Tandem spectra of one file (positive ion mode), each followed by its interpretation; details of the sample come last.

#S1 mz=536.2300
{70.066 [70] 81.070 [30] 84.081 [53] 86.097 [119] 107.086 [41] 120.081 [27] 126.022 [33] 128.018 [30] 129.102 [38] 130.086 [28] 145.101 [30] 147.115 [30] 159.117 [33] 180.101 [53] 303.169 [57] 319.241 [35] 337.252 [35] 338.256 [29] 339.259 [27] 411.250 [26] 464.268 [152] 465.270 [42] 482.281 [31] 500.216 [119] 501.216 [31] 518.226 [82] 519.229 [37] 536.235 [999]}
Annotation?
Fragments with one fitting formula: 159.117 C12H15+, 145.101 C11H13+, 120.081 C8H10N+, 107.086 C8H11+, 86.097 C5H12N+, 84.081 C5H10N+, 81.070 C6H9+, 70.066 C4H8N+. Eluted at 181 s.

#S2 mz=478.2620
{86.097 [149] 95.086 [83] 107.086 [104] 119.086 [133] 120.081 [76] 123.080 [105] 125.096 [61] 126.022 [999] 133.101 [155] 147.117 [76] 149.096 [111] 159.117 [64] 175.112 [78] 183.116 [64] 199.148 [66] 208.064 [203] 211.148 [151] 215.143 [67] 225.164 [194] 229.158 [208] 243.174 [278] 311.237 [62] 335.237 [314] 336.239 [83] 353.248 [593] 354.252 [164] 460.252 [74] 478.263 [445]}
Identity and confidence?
Likely formula C26H43NO7S ([M+H-2H2O]+, ion C26H40NO5S+). Eluted at 173 s.
Candidates, with the chance of each: 7% CC(CCC(=O)NCCS(=O)(=O)O)C1CCC2C3C=CC4CC(=O)CCC4(C)C3CC(O)C12C as [M+H-H2O]+ (in silico); 4% CC(CCC(=O)NCCS(=O)(=O)O)C1CCC2=C3CCC4CC(=O)CCC4(C)C3C=CC21C as [M+H]+ (in silico); 89% something else
Annotated peaks: m/z 86.097 C5H12N+; m/z 95.086 C7H11+; m/z 107.086 C8H11+; m/z 119.086 C9H11+; m/z 120.081 C8H10N+; m/z 123.080 C8H11O+; m/z 125.096 C8H13O+; m/z 126.022 C2H8NO3S+; m/z 133.101 C10H13+; m/z 147.117 C11H15+; m/z 149.096 C10H13O+; m/z 159.117 C12H15+; m/z 175.112 C12H15O+; m/z 183.116 C14H15+; m/z 199.148 C15H19+; m/z 208.064 C7H14NO4S+; m/z 211.148 C16H19+; m/z 215.143 C15H19O+; m/z 225.164 C17H21+; m/z 229.158 C16H21O+; m/z 243.174 C17H23O+; m/z 311.237 C22H31O+; m/z 335.237 C24H31O+; m/z 353.248 C24H33O2+; m/z 460.252 C26H38NO4S+ (loss of H2O); m/z 478.263 C26H40NO5S+ precursor

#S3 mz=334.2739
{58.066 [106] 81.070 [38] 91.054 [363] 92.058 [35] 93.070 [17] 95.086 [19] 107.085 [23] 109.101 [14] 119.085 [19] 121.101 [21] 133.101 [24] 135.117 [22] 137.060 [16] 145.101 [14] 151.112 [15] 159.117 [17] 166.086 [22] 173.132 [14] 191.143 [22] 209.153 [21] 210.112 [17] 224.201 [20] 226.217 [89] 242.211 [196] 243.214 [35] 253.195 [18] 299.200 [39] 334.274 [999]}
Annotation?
Likely formula C21H36NO2 ([M]+, ion C21H36NO2+). Eluted at 173 s.
Candidates for C21H36NO2 [M]+, with the chance of each: 22% C[N+](C)(CCCCCCCCCCCC(=O)O)Cc1ccccc1 (in silico); 78% something else
Annotated peaks: m/z 58.066 C3H8N+; m/z 81.070 C6H9+; m/z 91.054 C7H7+; m/z 93.070 C7H9+; m/z 95.086 C7H11+; m/z 107.085 C8H11+; m/z 119.085 C9H11+; m/z 133.101 C10H13+; m/z 135.117 C10H15+; m/z 137.060 C8H9O2+; m/z 151.112 C10H15O+; m/z 159.117 C12H15+; m/z 166.086 C9H12NO2+; m/z 191.143 C13H19O+; m/z 209.153 C13H21O2+; m/z 224.201 C14H26NO+; m/z 226.217 C14H28NO+; m/z 242.211 C14H28NO2+ (loss of C7H8); m/z 253.195 C19H25+ (loss of C2H11NO2); m/z 334.274 C21H36NO2+ precursor

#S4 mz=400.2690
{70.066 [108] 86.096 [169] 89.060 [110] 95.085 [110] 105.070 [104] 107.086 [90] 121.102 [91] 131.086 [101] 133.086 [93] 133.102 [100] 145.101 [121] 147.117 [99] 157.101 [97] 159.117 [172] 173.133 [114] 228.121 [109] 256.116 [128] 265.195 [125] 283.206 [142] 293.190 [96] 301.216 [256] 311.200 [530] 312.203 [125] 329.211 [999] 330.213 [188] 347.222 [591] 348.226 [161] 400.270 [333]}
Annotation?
Likely formula C21H34O6 ([M+NH4]+, ion C21H38NO6+). Eluted at 176 s.
Annotated peaks: m/z 95.085 C7H11+; m/z 105.070 C8H9+; m/z 107.086 C8H11+; m/z 131.086 C10H11+; m/z 133.102 C10H13+; m/z 145.101 C11H13+; m/z 147.117 C11H15+; m/z 157.101 C12H13+; m/z 159.117 C12H15+; m/z 173.133 C13H17+; m/z 265.195 C20H25+; m/z 283.206 C20H27O+; m/z 301.216 C20H29O2+ (loss of CH9NO4); m/z 311.200 C21H27O2+ (loss of H11NO4); m/z 329.211 C21H29O3+ (loss of H9NO3); m/z 347.222 C21H31O4+ (loss of 2 H2O + NH3); m/z 400.270 C21H38NO6+ precursor

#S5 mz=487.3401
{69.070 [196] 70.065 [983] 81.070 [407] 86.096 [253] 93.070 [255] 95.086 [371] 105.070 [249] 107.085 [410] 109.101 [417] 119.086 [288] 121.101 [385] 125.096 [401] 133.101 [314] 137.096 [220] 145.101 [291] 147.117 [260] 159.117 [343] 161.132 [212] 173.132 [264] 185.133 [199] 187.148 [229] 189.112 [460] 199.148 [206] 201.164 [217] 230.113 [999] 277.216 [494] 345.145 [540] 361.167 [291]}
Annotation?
Fragments with one fitting formula: 161.132 C12H17+, 159.117 C12H15+, 147.117 C11H15+, 145.101 C11H13+, 133.101 C10H13+, 119.086 C9H11+, 109.101 C8H13+, 107.085 C8H11+, 105.070 C8H9+, 95.086 C7H11+, 93.070 C7H9+, 86.096 C5H12N+, 81.070 C6H9+, 70.065 C4H8N+, 69.070 C5H9+. Eluted at 189 s.

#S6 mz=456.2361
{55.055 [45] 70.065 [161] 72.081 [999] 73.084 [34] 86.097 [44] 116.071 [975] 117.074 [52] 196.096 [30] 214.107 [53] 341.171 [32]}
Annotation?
Ranked ion formulas (unconfirmed): C19H39NO9P+ (score 0.53, explains 86%). The first would be C19H38NO9P as [M+H]+. If C19H39NO9P+: fragments: 214.107 C10H16NO4+, 116.071 C5H10NO2+, 86.097 C5H12N+, 72.081 C4H10N+, 70.065 C4H8N+, 55.055 C4H7+. Eluted at 179 s.

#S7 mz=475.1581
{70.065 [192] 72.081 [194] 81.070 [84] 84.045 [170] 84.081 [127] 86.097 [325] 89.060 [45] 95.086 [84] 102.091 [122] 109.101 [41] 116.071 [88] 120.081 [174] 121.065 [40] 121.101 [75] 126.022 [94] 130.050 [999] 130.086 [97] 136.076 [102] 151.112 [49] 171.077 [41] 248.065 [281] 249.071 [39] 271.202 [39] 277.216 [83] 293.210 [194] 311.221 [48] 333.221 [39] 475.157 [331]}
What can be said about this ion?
Fragments with one fitting formula: 130.050 C5H8NO3+, 120.081 C8H10N+, 116.071 C5H10NO2+, 95.086 C7H11+, 86.097 C5H12N+, 84.081 C5H10N+, 84.045 C4H6NO+, 81.070 C6H9+, 72.081 C4H10N+, 70.065 C4H8N+. Eluted at 175 s.

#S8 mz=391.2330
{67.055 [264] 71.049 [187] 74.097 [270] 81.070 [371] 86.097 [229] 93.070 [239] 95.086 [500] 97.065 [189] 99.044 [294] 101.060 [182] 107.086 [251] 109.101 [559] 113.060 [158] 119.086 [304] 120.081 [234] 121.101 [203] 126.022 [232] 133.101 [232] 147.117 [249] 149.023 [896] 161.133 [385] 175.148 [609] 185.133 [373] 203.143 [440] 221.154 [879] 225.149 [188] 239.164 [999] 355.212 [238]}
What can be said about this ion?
Mass differences fit 2 H2O to 355.212. Fragments with one fitting formula: 161.133 C12H17+, 147.117 C11H15+, 133.101 C10H13+, 120.081 C8H10N+, 119.086 C9H11+, 109.101 C8H13+, 107.086 C8H11+, 95.086 C7H11+, 93.070 C7H9+, 86.097 C5H12N+, 81.070 C6H9+, 74.097 C4H12N+, 71.049 C4H7O+, 67.055 C5H7+. Ranked ion formulas (unconfirmed): C20H31N4O4+ (score 0.09, explains 100%). Eluted at 179 s.

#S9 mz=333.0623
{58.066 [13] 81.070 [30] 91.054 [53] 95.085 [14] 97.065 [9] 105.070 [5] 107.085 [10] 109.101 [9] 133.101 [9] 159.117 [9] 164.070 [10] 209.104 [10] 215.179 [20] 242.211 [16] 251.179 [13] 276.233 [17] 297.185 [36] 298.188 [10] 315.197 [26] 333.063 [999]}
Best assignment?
Likely Sulfadimethoxine, COc1cc(NS(=O)(=O)c2ccc(N)cc2)nc(OC)n1 (C12H14N4O4S, [M+Na]+). Another ion of the same compound would help confirm this. Eluted at 186 s.
Annotated peaks: m/z 58.066 C3H8N+; m/z 81.070 C6H9+; m/z 91.054 C7H7+; m/z 95.085 C7H11+; m/z 97.065 C6H9O+; m/z 105.070 C8H9+; m/z 107.085 C8H11+; m/z 109.101 C8H13+; m/z 133.101 C10H13+; m/z 164.070 C9H10NO2+; m/z 209.104 C9H13N4O2+; m/z 333.063 C12H14N4NaO4S+ precursor

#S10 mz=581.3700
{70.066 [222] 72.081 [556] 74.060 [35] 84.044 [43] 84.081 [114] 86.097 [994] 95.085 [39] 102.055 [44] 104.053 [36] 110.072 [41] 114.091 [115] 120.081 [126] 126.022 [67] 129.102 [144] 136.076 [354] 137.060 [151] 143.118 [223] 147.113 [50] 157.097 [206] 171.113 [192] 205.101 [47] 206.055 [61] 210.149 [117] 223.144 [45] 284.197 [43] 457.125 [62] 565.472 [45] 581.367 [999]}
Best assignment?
Fragments with one fitting formula: 120.081 C8H10N+, 86.097 C5H12N+, 84.081 C5H10N+, 72.081 C4H10N+, 70.066 C4H8N+. Eluted at 176 s.

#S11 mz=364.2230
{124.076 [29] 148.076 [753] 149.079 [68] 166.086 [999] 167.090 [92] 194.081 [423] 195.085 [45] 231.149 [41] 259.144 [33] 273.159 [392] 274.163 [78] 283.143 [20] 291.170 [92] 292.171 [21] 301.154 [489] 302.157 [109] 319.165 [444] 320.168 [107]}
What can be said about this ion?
Mass differences fit C2H7N to 319.165, C3H9NO2 to 273.159. Ranked ion formulas (unconfirmed): C19H30N3O4+ (score 0.37, explains 83%). Eluted at 178 s.

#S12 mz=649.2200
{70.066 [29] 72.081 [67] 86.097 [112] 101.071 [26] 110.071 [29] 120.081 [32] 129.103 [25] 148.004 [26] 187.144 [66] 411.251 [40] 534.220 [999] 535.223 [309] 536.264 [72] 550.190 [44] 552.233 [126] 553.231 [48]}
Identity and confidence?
Fragments with one fitting formula: 86.097 C5H12N+, 72.081 C4H10N+. Eluted at 177 s.

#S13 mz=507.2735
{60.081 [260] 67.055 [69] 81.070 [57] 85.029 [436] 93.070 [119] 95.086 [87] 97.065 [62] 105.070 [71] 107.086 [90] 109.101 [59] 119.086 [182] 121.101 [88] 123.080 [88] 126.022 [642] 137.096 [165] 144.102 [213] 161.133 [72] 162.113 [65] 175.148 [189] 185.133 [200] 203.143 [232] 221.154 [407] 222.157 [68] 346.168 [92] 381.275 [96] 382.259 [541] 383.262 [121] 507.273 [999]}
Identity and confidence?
Likely formula C23H42N2O8S ([M+H]+, ion C23H43N2O8S+). Eluted at 186 s.
Candidates for C23H42N2O8S [M+H]+, with the chance of each: 11% C[N+](C)(C)CC(CC(=O)[O-])OC(=O)CCCCCCCC=CCCCC(=O)NCCS(=O)(=O)O (in silico); 89% something else
Annotated peaks: m/z 60.081 C3H10N+; m/z 67.055 C5H7+; m/z 81.070 C6H9+; m/z 85.029 C4H5O2+; m/z 93.070 C7H9+; m/z 95.086 C7H11+; m/z 97.065 C6H9O+; m/z 105.070 C8H9+; m/z 107.086 C8H11+; m/z 109.101 C8H13+; m/z 119.086 C9H11+; m/z 123.080 C8H11O+; m/z 126.022 C2H8NO3S+; m/z 137.096 C9H13O+; m/z 144.102 C7H14NO2+; m/z 161.133 C12H17+; m/z 162.113 C7H16NO3+; m/z 175.148 C13H19+; m/z 185.133 C14H17+; m/z 203.143 C14H19O+; m/z 221.154 C14H21O2+; m/z 346.168 C16H28NO5S+; m/z 381.275 C21H37N2O4+; m/z 382.259 C21H36NO5+; m/z 507.273 C23H43N2O8S+ precursor

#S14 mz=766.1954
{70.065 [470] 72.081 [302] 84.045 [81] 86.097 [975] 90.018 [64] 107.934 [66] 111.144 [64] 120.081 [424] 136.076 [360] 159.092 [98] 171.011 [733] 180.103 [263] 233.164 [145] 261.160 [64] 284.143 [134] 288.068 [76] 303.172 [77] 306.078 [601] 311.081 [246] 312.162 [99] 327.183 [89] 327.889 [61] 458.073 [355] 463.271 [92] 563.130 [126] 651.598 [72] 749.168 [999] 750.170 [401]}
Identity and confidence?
Likely Acid Blue 9, CCN(Cc1cccc(S(=O)(=O)O)c1)c1ccc(C(=C2C=CC(=[N+](CC)Cc3cccc(S(=O)(=O)[O-])c3)C=C2)c2ccccc2S(=O)(=O)O)cc1 (C37H36N2O9S3, [M+NH4]+). Eluted at 186 s.
Candidates for C37H36N2O9S3 [M+NH4]+, with the chance of each: 72% Acid Blue 9, CCN(Cc1cccc(S(=O)(=O)O)c1)c1ccc(C(=C2C=CC(=[N+](CC)Cc3cccc(S(=O)(=O)[O-])c3)C=C2)c2ccccc2S(=O)(=O)O)cc1; 3% CCN(Cc1ccccc1S(=O)(=O)O)c1ccc(C(=C2C=CC(=[N+](CC)Cc3ccccc3S(=O)(=O)O)C=C2)c2ccccc2S(=O)(=O)[O-])cc1; 3% C.I. Acid Green 5, CCN(Cc1cccc(S(=O)(=O)O)c1)c1ccc(C(=C2C=CC(=[N+](CC)Cc3cccc(S(=O)(=O)[O-])c3)C=C2)c2ccc(S(=O)(=O)O)cc2)cc1; 22% something else
Annotated peaks: m/z 70.065 C4H8N+; m/z 72.081 C4H10N+; m/z 84.045 C4H6NO+; m/z 86.097 C5H12N+; m/z 90.018 C2H4NO3+; m/z 120.081 C8H10N+; m/z 136.076 C8H10NO+; m/z 159.092 C10H11N2+; m/z 171.011 C7H7O3S+; m/z 180.103 C10H14NO2+; m/z 233.164 C14H21N2O+; m/z 261.160 C15H21N2O2+; m/z 303.172 C17H23N2O3+; m/z 312.162 C16H26NO3S+; m/z 563.130 C29H27N2O6S2+; m/z 749.168 C37H37N2O9S3+ (loss of NH3)

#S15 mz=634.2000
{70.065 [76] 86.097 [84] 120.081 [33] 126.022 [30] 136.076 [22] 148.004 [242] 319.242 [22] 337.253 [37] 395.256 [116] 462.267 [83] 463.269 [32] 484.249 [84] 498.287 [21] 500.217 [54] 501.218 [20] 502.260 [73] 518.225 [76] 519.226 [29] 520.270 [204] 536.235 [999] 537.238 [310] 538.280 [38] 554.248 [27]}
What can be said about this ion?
Fragments with one fitting formula: 86.097 C5H12N+, 70.065 C4H8N+. Eluted at 182 s.

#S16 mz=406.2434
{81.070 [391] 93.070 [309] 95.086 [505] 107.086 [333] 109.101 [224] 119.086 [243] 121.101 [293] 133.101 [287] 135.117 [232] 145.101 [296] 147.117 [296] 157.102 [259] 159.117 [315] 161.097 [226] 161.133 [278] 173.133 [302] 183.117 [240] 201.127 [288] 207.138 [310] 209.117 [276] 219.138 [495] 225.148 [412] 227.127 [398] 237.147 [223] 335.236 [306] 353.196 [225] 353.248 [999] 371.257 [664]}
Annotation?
Ion formula probably C19H36NO8+. This spectrum alone may not be enough to confirm it. Eluted at 183 s.
Annotated peaks: m/z 81.070 C6H9+; m/z 93.070 C7H9+; m/z 95.086 C7H11+; m/z 107.086 C8H11+; m/z 109.101 C8H13+; m/z 119.086 C9H11+; m/z 133.101 C10H13+; m/z 135.117 C10H15+; m/z 145.101 C11H13+; m/z 147.117 C11H15+; m/z 157.102 C12H13+; m/z 159.117 C12H15+; m/z 161.097 C11H13O+; m/z 161.133 C12H17+; m/z 173.133 C13H17+; m/z 183.117 C14H15+; m/z 201.127 C14H17O+; m/z 207.138 C13H19O2+; m/z 209.117 C12H17O3+; m/z 219.138 C14H19O2+; m/z 225.148 C13H21O3+; m/z 227.127 C12H19O4+; m/z 353.196 C19H29O6+ (loss of 2 H2O + NH3)

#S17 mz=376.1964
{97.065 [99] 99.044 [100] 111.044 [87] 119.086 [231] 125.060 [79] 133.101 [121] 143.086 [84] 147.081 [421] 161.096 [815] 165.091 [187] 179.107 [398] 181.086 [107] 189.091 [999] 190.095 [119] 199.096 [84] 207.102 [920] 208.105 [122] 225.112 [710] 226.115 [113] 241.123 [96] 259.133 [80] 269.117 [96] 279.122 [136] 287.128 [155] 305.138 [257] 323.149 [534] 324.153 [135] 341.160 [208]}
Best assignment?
Ion formula probably C17H30NO8+. Eluted at 177 s.
Annotated peaks: m/z 97.065 C6H9O+; m/z 99.044 C5H7O2+; m/z 111.044 C6H7O2+; m/z 119.086 C9H11+; m/z 125.060 C7H9O2+; m/z 133.101 C10H13+; m/z 143.086 C11H11+; m/z 147.081 C10H11O+; m/z 161.096 C11H13O+; m/z 165.091 C10H13O2+; m/z 179.107 C11H15O2+; m/z 181.086 C10H13O3+; m/z 189.091 C12H13O2+; m/z 199.096 C10H15O4+; m/z 225.112 C12H17O4+; m/z 241.123 C16H17O2+; m/z 259.133 C16H19O3+; m/z 279.122 C15H19O5+ (loss of C2H11NO3); m/z 287.128 C17H19O4+ (loss of H11NO4); m/z 305.138 C17H21O5+ (loss of H9NO3); m/z 323.149 C17H23O6+ (loss of 2 H2O + NH3); m/z 341.160 C17H25O7+ (loss of H2O + NH3)

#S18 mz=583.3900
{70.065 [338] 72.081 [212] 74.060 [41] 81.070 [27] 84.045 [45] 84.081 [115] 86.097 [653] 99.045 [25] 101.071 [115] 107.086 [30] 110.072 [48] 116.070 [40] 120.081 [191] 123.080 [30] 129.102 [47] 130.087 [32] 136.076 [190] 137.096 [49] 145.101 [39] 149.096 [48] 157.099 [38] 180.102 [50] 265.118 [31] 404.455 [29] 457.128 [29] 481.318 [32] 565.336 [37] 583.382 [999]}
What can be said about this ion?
Fragments with one fitting formula: 145.101 C11H13+, 120.081 C8H10N+, 116.070 C5H10NO2+, 101.071 C4H9N2O+, 86.097 C5H12N+, 84.081 C5H10N+, 84.045 C4H6NO+, 74.060 C3H8NO+, 72.081 C4H10N+, 70.065 C4H8N+. Ranked ion formulas (unconfirmed): C38H51N2O3+ (score 0.15, explains 87%). Eluted at 175 s.

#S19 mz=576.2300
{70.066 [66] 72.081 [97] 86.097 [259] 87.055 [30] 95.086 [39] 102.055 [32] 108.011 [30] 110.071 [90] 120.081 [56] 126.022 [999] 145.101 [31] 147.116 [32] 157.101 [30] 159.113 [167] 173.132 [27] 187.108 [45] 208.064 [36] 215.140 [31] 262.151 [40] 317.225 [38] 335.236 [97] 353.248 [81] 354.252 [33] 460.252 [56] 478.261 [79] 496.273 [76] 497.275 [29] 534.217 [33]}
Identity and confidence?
Ion formula probably C26H42NO9S2+. Another ion of the same compound would help confirm this. Eluted at 175 s.
Annotated peaks: m/z 70.066 C4H8N+; m/z 72.081 C4H10N+; m/z 86.097 C5H12N+; m/z 120.081 C8H10N+; m/z 126.022 C2H8NO3S+; m/z 335.236 C24H31O+; m/z 353.248 C24H33O2+; m/z 478.261 C26H40NO5S+ (loss of H2O4S); m/z 496.273 C26H42NO6S+ (loss of SO3)

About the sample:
Organism: Mus musculus
MS platform: Q Exactive
Preparation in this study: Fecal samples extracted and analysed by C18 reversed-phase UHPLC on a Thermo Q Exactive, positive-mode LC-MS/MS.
Sample: strain: C57BL/6N; treatment: control (no sleep disruption); medium: high-fat diet; time: day 4 of sleep disruption; material: feces; latitude and longitude as deposited: 42.06 N, 87.67 W; method: C18 RP UHPLC, Q Exactive, positive mode
Data set: ONR MouseStudy
Repository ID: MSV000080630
